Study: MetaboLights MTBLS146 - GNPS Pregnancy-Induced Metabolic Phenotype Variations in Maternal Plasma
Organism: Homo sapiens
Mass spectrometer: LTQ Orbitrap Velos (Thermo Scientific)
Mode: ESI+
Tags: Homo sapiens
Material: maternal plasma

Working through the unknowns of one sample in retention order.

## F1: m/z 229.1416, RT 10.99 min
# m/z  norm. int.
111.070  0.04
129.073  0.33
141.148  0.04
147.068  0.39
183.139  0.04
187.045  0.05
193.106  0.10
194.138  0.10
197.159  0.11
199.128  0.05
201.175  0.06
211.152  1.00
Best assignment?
Ion formula probably C12H21O4+. This scan alone may not settle the call. Some main peaks are unassigned, so the spectrum may be mixed.

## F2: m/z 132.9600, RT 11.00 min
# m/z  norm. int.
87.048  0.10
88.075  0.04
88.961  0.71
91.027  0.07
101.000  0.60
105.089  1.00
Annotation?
Reads as inorganic or metal-containing ion. This scan alone may not settle the call. Confidence 0.78.

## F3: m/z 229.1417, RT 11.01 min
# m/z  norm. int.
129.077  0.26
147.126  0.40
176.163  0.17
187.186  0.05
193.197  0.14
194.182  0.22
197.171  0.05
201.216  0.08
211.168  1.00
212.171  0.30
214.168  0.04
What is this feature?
Ion formula probably C12H21O4+. This scan alone may not settle the call. Some main peaks are unassigned, so the spectrum may be mixed.

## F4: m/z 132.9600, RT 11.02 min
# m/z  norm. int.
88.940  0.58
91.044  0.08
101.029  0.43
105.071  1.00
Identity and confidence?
Reads as inorganic or metal-containing ion. This scan alone may not settle the call. Confidence 0.78.

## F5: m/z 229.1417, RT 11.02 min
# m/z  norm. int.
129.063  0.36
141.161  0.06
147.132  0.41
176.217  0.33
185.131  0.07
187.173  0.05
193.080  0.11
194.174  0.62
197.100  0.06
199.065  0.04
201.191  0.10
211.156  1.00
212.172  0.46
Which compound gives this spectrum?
Ion formula probably C12H21O4+. This scan alone may not settle the call. Some main peaks are unassigned, so the spectrum may be mixed.

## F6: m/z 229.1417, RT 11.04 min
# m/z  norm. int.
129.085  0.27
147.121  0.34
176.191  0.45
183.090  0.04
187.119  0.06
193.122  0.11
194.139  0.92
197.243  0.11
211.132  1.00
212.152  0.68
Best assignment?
Ion formula C12H21O4+; adduct and structure open. This scan alone may not settle the call. Some main peaks are unassigned, so the spectrum may be mixed.

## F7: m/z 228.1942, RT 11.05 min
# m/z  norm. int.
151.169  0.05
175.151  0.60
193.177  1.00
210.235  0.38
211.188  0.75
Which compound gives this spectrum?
Ion formula C13H26NO2+; adduct and structure open. This scan alone may not settle the call. Some main peaks are unassigned, so the spectrum may be mixed.

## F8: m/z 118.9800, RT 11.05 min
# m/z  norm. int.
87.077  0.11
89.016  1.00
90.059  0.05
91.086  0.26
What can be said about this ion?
Reads as inorganic or metal-containing ion. This scan alone may not settle the call. Confidence 0.78.
